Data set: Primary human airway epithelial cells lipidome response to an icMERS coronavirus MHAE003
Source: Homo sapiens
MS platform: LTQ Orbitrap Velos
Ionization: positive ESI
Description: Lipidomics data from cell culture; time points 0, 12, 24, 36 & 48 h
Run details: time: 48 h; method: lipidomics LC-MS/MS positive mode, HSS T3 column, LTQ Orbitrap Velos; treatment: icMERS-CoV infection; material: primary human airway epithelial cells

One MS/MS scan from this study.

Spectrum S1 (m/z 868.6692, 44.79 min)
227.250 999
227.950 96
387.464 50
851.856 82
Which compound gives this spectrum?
Ion formula C46H94NO13+; adduct and structure open. A better scan would help confirm this. Much of the strong signal is not assigned to this ion.
